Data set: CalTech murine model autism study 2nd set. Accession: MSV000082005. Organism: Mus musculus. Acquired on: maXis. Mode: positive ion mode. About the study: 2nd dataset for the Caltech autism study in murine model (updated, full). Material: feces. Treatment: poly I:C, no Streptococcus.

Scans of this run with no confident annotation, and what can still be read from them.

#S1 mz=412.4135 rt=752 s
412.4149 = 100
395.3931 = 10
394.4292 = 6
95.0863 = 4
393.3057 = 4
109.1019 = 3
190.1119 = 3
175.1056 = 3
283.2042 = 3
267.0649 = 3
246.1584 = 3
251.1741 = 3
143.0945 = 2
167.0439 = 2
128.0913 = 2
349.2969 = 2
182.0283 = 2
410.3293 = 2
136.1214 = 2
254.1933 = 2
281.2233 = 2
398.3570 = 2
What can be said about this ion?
Tentative composition C26H54NO2+. This scan alone may not settle the call.

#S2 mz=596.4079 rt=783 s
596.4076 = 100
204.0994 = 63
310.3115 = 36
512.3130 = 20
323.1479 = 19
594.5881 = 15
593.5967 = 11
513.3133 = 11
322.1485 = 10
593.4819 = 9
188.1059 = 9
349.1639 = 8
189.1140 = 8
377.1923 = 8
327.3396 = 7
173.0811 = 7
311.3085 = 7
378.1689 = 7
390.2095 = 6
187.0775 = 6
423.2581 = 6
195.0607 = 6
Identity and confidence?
Low-mass fragments fit 173.0811 C9H9N4+. No confident formula. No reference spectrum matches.

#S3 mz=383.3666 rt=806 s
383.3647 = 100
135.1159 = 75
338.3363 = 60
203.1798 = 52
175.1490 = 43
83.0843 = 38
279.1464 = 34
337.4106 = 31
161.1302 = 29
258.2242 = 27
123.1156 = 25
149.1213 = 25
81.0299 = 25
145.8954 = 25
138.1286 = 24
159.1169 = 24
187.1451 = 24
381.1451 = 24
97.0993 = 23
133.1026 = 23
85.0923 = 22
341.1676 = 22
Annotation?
Tentative composition C28H47+.

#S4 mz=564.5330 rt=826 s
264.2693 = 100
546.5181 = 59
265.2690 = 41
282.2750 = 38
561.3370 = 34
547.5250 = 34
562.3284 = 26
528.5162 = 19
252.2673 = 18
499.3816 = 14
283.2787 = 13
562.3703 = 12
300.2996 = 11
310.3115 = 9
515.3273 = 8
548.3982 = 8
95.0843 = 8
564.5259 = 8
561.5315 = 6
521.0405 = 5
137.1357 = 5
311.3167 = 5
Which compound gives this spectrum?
Composition C36H70NO3+; not identified further. This scan alone may not settle the call. Some main peaks are unassigned, so the spectrum may be mixed.
